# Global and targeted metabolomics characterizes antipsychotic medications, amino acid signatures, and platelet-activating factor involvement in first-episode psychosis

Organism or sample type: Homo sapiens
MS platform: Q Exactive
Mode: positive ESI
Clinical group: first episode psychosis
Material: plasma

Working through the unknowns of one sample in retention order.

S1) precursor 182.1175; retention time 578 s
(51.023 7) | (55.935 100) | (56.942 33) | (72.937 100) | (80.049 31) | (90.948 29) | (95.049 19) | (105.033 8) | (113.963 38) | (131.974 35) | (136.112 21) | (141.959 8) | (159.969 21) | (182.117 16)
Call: Best ion formula, uncertain: C10H16NO2+. The call may need more than this one scan. Much of the strong signal is not assigned to this ion.

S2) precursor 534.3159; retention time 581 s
(60.081 7) "C3H10N+" | (71.073 8) | (86.096 25) "C5H12N+" | (104.107 100) "C5H14NO+" | (146.982 5) "C2H5NaO4P+" | (181.895 4) | (201.140 5) | (213.068 5) | (225.775 5) | (228.266 5) | (277.880 5) | (475.243 28) "C21H41NaO8P+" | (512.653 5) | (534.317 29) "C24H50NNaO8P+ precursor"
Call: Tentatively the lipid LPC 16:0;O (C24H50NO8P, [M+Na]+).

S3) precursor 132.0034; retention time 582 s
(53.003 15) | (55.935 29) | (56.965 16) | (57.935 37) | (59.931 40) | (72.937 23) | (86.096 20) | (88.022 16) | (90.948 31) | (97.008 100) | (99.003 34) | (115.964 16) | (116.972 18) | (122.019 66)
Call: Reads as inorganic or metal-containing ion. This scan alone may not settle the call.

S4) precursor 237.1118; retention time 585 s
(51.023 5) "C4H3+" | (53.002 5) "C3HO+" | (55.054 5) "C4H7+" | (55.935 4) | (56.965 80) | (57.070 4) "C4H9+" | (73.991 9) | (135.044 18) "C8H7O2+" | (139.039 7) "C7H7O3+" | (153.055 10) "C8H9O3+" | (195.102 100) "C11H15O3+" | (196.105 8) | (231.996 26)
Call: Ion C13H17O4+, likely [M+H]+ of C13H16O4; structure open.

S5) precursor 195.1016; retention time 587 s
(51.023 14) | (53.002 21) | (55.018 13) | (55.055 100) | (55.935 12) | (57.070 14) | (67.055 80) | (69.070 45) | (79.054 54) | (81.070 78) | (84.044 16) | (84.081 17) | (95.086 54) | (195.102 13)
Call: Small ions: 95.086 C7H11+, 84.081 C5H10N+, 81.070 C6H9+, 79.054 C6H7+, 69.070 C5H9+, 67.055 C5H7+, 57.070 C4H9+, 55.055 C4H7+, 55.018 C3H3O+, 51.023 C4H3+. Commonly read as 84.081 (lysine or pipecolate immonium), though other structures fit.

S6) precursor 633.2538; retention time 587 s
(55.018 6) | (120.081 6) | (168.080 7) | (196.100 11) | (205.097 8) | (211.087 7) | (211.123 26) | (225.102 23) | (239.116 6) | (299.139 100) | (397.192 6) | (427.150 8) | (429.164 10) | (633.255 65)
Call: Small ions: 120.081 C8H10N+, 55.018 C3H3O+.

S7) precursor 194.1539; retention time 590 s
(51.023 8) "C4H3+" | (53.003 6) "C3HO+" | (55.018 5) "C3H3O+" | (55.055 7) "C4H7+" | (56.965 6) | (67.054 10) "C5H7+" | (70.065 8) "C4H8N+" | (79.054 4) "C6H7+" | (81.070 7) "C6H9+" | (93.070 5) "C7H9+" | (95.049 4) "C6H7O+" | (98.060 4) "C5H8NO+" | (107.049 6) "C7H7O+" | (194.154 100) "C12H20NO+ precursor"
Call: Best ion formula, uncertain: C12H20NO+.

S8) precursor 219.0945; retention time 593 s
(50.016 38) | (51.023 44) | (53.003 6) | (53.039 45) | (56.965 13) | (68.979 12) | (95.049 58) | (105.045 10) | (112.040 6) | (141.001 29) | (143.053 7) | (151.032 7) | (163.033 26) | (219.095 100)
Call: Losses from the precursor: C4H8 to 163.033, C5H8 to 151.032. Small ions: 105.045 C6H5N2+, 53.039 C4H5+, 51.023 C4H3+.

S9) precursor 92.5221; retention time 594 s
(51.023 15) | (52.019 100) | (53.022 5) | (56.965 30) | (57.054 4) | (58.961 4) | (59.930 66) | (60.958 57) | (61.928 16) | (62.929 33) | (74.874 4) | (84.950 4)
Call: No annotation.

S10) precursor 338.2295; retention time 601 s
(55.054 6) "C4H7+" | (56.965 25) | (83.085 7) "C6H11+" | (84.960 23) | (85.953 7) | (89.018 6) | (101.908 5) | (279.157 100) "C14H24NaO4+" | (280.157 7) | (316.053 9) | (338.229 27) "C17H33NNaO4+ precursor"
Call: Tentatively the lipid CAR 10:0 (C17H33NO4, [M+Na]+).

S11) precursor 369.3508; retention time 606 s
(55.055 38) "C4H7+" | (58.995 44) | (67.054 53) "C5H7+" | (69.070 14) "C5H9+" | (79.054 42) "C6H7+" | (81.070 44) "C6H9+" | (91.054 47) "C7H7+" | (93.070 24) "C7H9+" | (95.086 35) "C7H11+" | (105.070 17) "C8H9+" | (109.101 16) "C8H13+" | (147.117 47) "C11H15+" | (161.133 31) "C12H17+" | (369.350 100) "C27H45+ precursor"
Call: The ion is C27H45+. This scan alone may not settle the call.
Ranked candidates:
- 9,10-seco-5,7,10(19)-cholestatriene, C=C1CCCCC1=CC=C1CCCC2(C)C1CCC2C(C)CCCC(C)C as [M+H]+ (0.06)
- 5-beta-cholestan-3-beta,6-beta-diol, CC(C)CCCC(C)C1CCC2C3CC(O)C4CC(O)CCC4(C)C3CCC12C as [M+H-2H2O]+ (0.05)
- Cholesterol, CC(C)CCCC(C)C1CCC2C3CC=C4CC(O)CCC4(C)C3CCC12C as [M+H-H2O]+ (0.04)
- other (0.85)

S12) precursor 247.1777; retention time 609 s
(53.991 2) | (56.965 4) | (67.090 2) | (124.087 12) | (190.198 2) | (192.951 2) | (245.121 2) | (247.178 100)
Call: The ion is C13H24N2NaO+. This ion alone may not settle the call.

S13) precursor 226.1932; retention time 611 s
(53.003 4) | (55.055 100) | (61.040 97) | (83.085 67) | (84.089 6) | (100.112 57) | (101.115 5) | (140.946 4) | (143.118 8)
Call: Small ions: 143.118 C7H15N2O+, 100.112 C6H14N+, 83.085 C6H11+, 55.055 C4H7+.

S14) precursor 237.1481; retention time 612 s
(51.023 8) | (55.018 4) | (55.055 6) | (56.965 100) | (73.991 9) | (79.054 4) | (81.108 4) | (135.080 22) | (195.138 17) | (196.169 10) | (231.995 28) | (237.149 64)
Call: Best ion formula, uncertain: C14H21O3+. The call may need more than this one scan. Much of the strong signal is not assigned to this ion.

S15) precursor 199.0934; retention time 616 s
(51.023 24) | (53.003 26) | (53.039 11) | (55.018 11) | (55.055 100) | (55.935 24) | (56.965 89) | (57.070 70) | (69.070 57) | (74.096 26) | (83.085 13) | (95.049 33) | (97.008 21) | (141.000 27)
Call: Small ions: 83.085 C6H11+, 69.070 C5H9+, 57.070 C4H9+, 55.055 C4H7+.

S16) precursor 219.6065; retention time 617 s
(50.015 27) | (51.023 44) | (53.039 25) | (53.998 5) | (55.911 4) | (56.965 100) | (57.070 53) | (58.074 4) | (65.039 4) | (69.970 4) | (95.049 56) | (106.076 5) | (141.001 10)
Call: No confident match or formula.

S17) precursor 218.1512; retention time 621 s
(50.016 64) "C4H2+•" | (51.019 22) | (51.023 88) "C4H3+" | (52.027 19) | (53.039 60) "C4H5+" | (56.965 18) | (57.070 19) "C4H9+" | (95.049 100) "C6H7O+" | (96.052 41) | (105.045 22) | (141.000 35) | (144.000 19) | (161.026 27) | (218.152 55) "C12H21NNaO+ precursor"
Call: Ion C12H21NNaO+, likely [M+Na]+ of C12H21NO; structure open. This ion alone may not settle the call.

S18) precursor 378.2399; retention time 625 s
(53.039 7) "C4H5+" | (55.055 20) "C4H7+" | (67.054 17) "C5H7+" | (79.054 6) "C6H7+" | (80.049 24) "C5H6N+" | (81.070 15) "C6H9+" | (82.065 46) "C5H8N+" | (94.065 9) "C6H8N+" | (95.049 6) "C6H7O+" | (96.081 7) "C6H10N+" | (262.253 100) | (263.257 17) | (360.228 6) | (378.239 8) "C18H37NO5P+ precursor"
Call: The ion is C18H37NO5P+. Class: Organic phosphoric acids and derivatives.

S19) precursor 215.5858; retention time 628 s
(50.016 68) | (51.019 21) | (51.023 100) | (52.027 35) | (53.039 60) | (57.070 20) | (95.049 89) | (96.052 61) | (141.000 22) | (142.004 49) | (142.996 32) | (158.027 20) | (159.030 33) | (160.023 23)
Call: Unknown.

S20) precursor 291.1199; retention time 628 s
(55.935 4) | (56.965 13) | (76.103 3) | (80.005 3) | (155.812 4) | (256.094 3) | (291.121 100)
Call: The ion is C14H20NaO5+. This ion alone may not settle the call.

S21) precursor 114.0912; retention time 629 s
(53.002 1) "C3HO+" | (55.018 2) "C3H3O+" | (55.055 11) "C4H7+" | (55.935 5) | (59.027 1) | (59.049 1) "C3H7O+" | (69.070 7) "C5H9+" | (72.937 10) | (79.054 9) "C6H7+" | (81.873 1) | (90.947 2) | (91.922 1) | (96.081 3) "C6H10N+" | (114.091 100) "C6H12NO+ precursor"
Call: Tentatively Caprolactam, OC1=NCCCCC1 (C6H11NO, [M+H]+).
Ranked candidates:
- Caprolactam, OC1=NCCCCC1 as [M+H]+ (0.58)
- Aminocaproic acid, NCCCCCC(=O)O as [M+H-H2O]+ (0.04)
- other (0.38)

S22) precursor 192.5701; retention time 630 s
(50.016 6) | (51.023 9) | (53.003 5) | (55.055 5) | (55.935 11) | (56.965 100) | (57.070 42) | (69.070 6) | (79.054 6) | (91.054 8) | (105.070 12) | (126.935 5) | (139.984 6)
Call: Not annotated.

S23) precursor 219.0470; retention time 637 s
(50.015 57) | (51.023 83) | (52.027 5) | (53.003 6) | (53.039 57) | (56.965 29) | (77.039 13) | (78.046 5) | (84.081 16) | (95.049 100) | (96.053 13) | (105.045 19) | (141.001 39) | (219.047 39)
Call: Losses from the precursor: C6H6 to 141.001. Small ions: 95.049 C6H7O+, 77.039 C6H5+, 53.039 C4H5+, 51.023 C4H3+.

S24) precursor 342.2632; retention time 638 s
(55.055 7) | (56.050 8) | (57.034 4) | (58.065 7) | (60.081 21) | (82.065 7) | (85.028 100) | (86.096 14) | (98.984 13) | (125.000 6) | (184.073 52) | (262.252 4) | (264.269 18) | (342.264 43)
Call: Small ions: 86.096 C5H12N+, 85.028 C4H5O2+, 82.065 C5H8N+, 60.081 C3H10N+, 58.065 C3H8N+, 56.050 C3H6N+, 55.055 C4H7+. Commonly read as 85.028 (the acylcarnitine marker), though other structures fit.

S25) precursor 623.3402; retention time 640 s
(55.054 16) "C4H7+" | (67.054 22) "C5H7+" | (79.054 20) "C6H7+" | (81.070 20) "C6H9+" | (91.054 27) "C7H7+" | (105.070 39) "C8H9+" | (119.085 19) "C9H11+" | (131.086 12) "C10H11+" | (145.101 15) "C11H13+" | (159.117 13) "C12H15+" | (255.211 100) "C19H27+" | (273.222 43) "C19H29O+" | (449.255 20) | (623.340 27) "C33H51O11+ precursor"
Call: Best ion formula, uncertain: C33H51O11+.
Ranked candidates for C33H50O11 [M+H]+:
- CC1C2C(CC3C4CCC5CC(OC6OC(C(=O)O)C(O)C(O)C6O)CCC5(C)C4CCC32C)OC12CCC(C(=O)O)CO2 (in silico) (0.11)
- other (0.89)

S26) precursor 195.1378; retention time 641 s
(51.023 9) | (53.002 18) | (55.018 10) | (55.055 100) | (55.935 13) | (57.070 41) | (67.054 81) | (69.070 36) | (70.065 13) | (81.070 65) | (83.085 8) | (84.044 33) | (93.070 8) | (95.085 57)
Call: Small ions: 95.085 C7H11+, 93.070 C7H9+, 83.085 C6H11+, 81.070 C6H9+, 69.070 C5H9+, 67.054 C5H7+, 57.070 C4H9+, 55.055 C4H7+, 55.018 C3H3O+, 51.023 C4H3+.

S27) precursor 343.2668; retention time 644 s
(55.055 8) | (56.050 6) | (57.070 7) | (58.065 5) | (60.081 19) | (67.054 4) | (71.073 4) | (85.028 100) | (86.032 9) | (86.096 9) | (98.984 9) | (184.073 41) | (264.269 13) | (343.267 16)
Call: Small ions: 86.096 C5H12N+, 85.028 C4H5O2+, 60.081 C3H10N+, 57.070 C4H9+, 56.050 C3H6N+, 55.055 C4H7+. Commonly read as 85.028 (the acylcarnitine marker), though other structures fit.

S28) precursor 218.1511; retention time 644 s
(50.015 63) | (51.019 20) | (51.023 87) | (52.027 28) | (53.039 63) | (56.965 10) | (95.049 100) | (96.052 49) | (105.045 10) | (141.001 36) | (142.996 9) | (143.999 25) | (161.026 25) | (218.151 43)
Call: Small ions: 95.049 C6H7O+, 53.039 C4H5+, 51.023 C4H3+.

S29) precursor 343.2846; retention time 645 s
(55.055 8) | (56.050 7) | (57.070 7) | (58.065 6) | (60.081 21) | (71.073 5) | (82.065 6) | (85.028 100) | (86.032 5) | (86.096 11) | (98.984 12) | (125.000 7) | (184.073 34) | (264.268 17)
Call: Small ions: 86.096 C5H12N+, 85.028 C4H5O2+, 82.065 C5H8N+, 60.081 C3H10N+, 58.065 C3H8N+, 57.070 C4H9+, 56.050 C3H6N+, 55.055 C4H7+. Commonly read as 85.028 (the acylcarnitine marker), though other structures fit.
